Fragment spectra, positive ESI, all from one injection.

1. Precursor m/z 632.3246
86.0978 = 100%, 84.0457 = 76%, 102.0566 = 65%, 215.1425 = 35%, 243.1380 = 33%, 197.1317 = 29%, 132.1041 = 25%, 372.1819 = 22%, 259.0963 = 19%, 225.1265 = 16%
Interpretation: Ion formula probably C29H47N5NaO9+. Another ion of the same compound would help confirm this. Observed at 242 s.

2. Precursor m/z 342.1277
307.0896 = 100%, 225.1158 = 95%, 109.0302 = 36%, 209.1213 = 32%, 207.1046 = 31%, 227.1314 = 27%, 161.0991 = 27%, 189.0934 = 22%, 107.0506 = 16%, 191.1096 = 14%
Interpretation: Losses from the precursor: H2O + NH3 to 307.0896. Ranked ion formulas (unconfirmed): C18H20N3O2S+ (68% of fragment height). Observed at 243 s.

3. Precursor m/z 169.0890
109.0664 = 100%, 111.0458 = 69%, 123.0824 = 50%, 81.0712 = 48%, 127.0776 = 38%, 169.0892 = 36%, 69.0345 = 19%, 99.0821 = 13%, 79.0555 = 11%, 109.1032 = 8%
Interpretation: Losses from the precursor: C2H2O to 127.0776, CH2O2 to 123.0824. Observed at 244 s.

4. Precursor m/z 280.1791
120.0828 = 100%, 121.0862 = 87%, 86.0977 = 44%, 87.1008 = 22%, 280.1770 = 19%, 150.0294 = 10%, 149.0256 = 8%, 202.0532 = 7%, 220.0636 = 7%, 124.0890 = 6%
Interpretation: Unknown. Observed at 247 s.

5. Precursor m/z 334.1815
221.0956 = 100% "C8H17N2O3S+", 175.0896 = 80% "C7H15N2OS+", 86.0978 = 70%, 158.0625 = 38% "C7H12NOS+", 130.0674 = 31%, 203.0851 = 22% "C8H15N2O2S+", 157.0786 = 16% "C7H13N2S+", 159.0941 = 15% "C7H15N2S+", 132.0465 = 14%, 211.1370 = 10%
Interpretation: Ion formula probably C14H28N3O4S+. A better scan would help confirm this. Observed at 248 s.
Candidates for C14H27N3O4S [M+H]+, with the chance of each: 11% Met-Ala-Leu, CSCCC(N)C(=O)NC(C)C(=O)NC(CC(C)C)C(=O)O | 89% not listed

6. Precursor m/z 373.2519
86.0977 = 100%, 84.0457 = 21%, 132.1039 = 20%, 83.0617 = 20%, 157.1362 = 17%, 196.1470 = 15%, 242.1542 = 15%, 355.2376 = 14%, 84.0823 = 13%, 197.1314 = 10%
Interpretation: Ion formula probably C22H33N2O3+. Observed at 248 s.

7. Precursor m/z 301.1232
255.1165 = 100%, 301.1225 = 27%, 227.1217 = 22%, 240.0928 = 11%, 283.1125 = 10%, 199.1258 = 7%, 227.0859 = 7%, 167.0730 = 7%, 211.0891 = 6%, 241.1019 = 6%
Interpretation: Losses from the precursor: CH2O2 to 255.1165, C2H2O3 to 227.1217. Ranked ion formulas (unconfirmed): C13H21N2O4S+ (83% of fragment height); C11H26O5PS+ (58% of fragment height). If right, neutral C13H20N2O4S, [M+H]+. Assuming C13H21N2O4S+: fragments: 283.1125 C13H19N2O3S+, 255.1165 C12H19N2O2S+, 227.1217 C11H19N2OS+, 227.0859 C10H15N2O2S+, 211.0891 C10H15N2OS+, 199.1258 C10H19N2S+, 167.0730 C6H15O3S+. Observed at 249 s.

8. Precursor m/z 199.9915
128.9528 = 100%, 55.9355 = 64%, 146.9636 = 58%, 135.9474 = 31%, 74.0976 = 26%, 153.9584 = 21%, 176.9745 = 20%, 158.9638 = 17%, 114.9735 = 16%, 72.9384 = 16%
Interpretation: Reads as inorganic or metal-containing ion. Observed at 257 s.

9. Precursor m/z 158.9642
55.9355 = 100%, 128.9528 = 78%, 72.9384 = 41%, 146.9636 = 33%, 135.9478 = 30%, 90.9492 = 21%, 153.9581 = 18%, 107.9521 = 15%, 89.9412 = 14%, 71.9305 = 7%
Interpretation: Reads as inorganic or metal-containing ion. Observed at 261 s.

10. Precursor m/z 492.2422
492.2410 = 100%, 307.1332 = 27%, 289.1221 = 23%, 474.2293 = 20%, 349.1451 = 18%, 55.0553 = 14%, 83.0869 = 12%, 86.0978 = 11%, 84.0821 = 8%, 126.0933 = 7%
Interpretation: The ion is C21H35N5NaO7+. Another ion of the same compound would help confirm this. Observed at 263 s.

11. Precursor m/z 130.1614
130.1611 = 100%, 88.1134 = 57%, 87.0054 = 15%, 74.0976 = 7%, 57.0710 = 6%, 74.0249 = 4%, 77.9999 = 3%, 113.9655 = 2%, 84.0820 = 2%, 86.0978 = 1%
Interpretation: Losses from the precursor: C3H6 to 88.1134, C4H8 to 74.0976. Observed at 266 s.

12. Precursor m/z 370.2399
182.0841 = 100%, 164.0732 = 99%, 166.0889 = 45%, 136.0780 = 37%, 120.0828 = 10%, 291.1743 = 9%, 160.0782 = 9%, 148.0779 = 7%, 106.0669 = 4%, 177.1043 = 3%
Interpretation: Ranked ion formulas (unconfirmed): C20H36NO3S+ (55% of fragment height). Observed at 267 s.

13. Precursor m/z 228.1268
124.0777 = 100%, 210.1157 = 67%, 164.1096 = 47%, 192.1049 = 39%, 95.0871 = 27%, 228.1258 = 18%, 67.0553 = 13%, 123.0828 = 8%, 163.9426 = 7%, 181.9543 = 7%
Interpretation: Losses from the precursor: H2O to 210.1157, 2 H2O to 192.1049, CH2O2 + H2O to 164.1096. Observed at 272 s.

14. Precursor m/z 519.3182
466.2698 = 100% "C27H36N3O4+ (2 H2O + NH3 lost)", 126.0243 = 59%, 448.2564 = 22% "C24H36N2O6+•", 323.2415 = 14%, 95.0868 = 11%, 105.0717 = 11%, 281.2300 = 10%, 131.0877 = 9%, 119.0870 = 9%, 147.1191 = 9%
Interpretation: C27H43N4O6+; most likely C27H42N4O6 as [M+H]+. No structure assigned. A better scan would help confirm this. Observed at 277 s.

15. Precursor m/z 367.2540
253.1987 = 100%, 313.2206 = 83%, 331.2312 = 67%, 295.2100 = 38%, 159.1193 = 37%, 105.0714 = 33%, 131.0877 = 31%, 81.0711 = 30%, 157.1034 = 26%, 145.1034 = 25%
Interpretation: Losses from the precursor: 2 H2O to 331.2312, 3 H2O to 313.2206. Observed at 277 s.

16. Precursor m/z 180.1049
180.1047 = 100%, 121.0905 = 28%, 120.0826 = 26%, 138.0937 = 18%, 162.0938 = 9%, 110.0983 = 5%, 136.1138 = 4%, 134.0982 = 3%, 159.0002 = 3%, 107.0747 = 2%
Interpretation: Losses from the precursor: H2O to 162.0938, C2H2O to 138.0937, CO2 to 136.1138, C2H4O2 to 120.0826. Observed at 277 s.

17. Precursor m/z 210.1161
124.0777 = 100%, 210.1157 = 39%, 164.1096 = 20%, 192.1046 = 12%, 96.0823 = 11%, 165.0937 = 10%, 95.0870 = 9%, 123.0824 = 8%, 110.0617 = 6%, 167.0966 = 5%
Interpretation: Losses from the precursor: H2O to 192.1046, CH2O2 to 164.1096. Observed at 278 s.

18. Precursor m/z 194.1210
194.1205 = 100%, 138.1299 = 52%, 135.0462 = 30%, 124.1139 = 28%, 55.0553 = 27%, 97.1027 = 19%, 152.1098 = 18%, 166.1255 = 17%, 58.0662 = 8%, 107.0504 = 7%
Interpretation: Losses from the precursor: CO to 166.1255, C2H2O to 152.1098. Observed at 278 s.

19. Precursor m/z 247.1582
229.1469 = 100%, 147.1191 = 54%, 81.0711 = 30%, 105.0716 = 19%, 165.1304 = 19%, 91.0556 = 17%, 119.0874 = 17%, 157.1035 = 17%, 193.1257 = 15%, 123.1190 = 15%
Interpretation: Losses from the precursor: H2O to 229.1469, 3 H2O to 193.1257. Observed at 279 s.

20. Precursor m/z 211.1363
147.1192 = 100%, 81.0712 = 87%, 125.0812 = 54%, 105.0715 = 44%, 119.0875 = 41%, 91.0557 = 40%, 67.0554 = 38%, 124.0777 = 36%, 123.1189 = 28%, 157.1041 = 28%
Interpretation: Losses from the precursor: 3 H2O to 157.1041, CH2O2 + H2O to 147.1192. Observed at 279 s.

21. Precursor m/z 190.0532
162.0575 = 100% "C6H12NO2S+ (CO lost)", 190.0528 = 57% "precursor", 144.0466 = 12%, 116.0513 = 11%
Interpretation: C7H12NO3S+; most likely C7H11NO3S as [M+H]+. No structure assigned. A better scan would help confirm this. Observed at 280 s.
Candidates for C7H11NO3S [M+H]+, with the chance of each: 14% CC(NC1CCSC1=O)C(=O)O | 86% not listed

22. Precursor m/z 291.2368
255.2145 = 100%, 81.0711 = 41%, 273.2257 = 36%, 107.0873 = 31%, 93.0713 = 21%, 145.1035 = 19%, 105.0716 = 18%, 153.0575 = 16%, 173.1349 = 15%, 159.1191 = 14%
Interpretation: Losses from the precursor: H2O to 273.2257, 2 H2O to 255.2145. Observed at 281 s.

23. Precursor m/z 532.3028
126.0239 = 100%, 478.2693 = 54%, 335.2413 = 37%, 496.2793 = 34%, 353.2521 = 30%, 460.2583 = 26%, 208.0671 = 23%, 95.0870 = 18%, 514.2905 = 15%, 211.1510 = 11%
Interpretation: Losses from the precursor: H2O to 514.2905, 2 H2O to 496.2793, 3 H2O to 478.2693. Observed at 282 s.

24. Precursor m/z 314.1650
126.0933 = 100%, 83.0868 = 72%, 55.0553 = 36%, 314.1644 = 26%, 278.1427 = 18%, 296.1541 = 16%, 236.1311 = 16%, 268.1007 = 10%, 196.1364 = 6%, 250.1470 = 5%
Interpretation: Losses from the precursor: H2O to 296.1541, 2 H2O to 278.1427. Observed at 284 s.

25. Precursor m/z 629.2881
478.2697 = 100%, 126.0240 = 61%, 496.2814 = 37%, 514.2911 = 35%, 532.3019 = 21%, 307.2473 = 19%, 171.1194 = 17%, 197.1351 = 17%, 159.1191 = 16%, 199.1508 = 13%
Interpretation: No annotation. Observed at 287 s.

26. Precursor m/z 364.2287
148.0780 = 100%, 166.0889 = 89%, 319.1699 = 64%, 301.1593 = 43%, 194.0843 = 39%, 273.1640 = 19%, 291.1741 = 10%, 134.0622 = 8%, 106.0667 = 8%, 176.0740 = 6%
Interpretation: Losses from the precursor: C2H7N to 319.1699, C3H9NO2 to 273.1640. Observed at 288 s.

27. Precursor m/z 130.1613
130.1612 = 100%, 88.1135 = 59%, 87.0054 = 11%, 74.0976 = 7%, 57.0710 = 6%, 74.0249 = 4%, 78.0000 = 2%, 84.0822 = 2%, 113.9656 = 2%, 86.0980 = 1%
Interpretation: Losses from the precursor: C3H6 to 88.1135, C4H8 to 74.0976. Observed at 291 s.

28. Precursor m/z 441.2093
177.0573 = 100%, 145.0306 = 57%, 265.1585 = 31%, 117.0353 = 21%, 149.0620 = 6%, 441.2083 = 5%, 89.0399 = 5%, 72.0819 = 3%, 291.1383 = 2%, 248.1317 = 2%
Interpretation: Ion formula probably C20H34NaO9+. This spectrum alone may not be enough to confirm it. Some main peaks are unassigned, so the spectrum may be mixed. Observed at 292 s.

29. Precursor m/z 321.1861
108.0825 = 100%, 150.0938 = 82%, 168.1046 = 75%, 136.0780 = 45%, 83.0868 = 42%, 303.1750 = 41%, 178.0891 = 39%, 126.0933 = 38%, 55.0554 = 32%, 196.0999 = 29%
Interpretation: Losses from the precursor: H2O to 303.1750. Observed at 295 s.

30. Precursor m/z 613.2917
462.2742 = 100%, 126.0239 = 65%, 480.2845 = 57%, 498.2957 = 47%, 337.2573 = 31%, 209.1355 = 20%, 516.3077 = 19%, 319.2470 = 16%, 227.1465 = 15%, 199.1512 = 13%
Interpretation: Unassigned. Observed at 302 s.

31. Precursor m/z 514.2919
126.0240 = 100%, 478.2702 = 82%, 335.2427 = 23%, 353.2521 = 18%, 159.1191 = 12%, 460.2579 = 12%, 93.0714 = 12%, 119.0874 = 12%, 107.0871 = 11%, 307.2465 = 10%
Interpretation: Losses from the precursor: 2 H2O to 478.2702, 3 H2O to 460.2579. Observed at 307 s.

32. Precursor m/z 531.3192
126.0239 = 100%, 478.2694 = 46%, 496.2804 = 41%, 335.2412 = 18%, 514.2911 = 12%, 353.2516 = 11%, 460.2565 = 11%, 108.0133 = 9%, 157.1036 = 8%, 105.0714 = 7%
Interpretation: Losses from the precursor: NH3 to 514.2911, H2O + NH3 to 496.2804. Observed at 310 s.

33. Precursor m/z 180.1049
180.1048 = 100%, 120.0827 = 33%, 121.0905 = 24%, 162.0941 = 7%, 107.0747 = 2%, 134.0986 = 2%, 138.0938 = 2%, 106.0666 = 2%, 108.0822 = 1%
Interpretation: Losses from the precursor: H2O to 162.0941, C2H4O2 to 120.0827. Observed at 312 s.

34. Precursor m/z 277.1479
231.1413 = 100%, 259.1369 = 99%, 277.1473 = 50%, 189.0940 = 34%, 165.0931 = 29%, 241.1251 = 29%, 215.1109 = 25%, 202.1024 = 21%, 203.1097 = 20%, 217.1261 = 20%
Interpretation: Losses from the precursor: H2O to 259.1369, CH2O2 to 231.1413, C2H4O2 to 217.1261. Ranked ion formulas (unconfirmed): C13H25O4S+ (68% of fragment height). If right, neutral C13H24O4S, [M+H]+. Assuming C13H25O4S+: main product ions: 259.1369 C13H23O3S+, 241.1251 C13H21O2S+, 231.1413 C12H23O2S+, 217.1261 C11H21O2S+, 215.1109 C11H19O2S+, 203.1097 C10H19O2S+, 189.0940 C9H17O2S+. Observed at 330 s.

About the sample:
Organism or sample type: Mus musculus
Instrument: Q Exactive
Project: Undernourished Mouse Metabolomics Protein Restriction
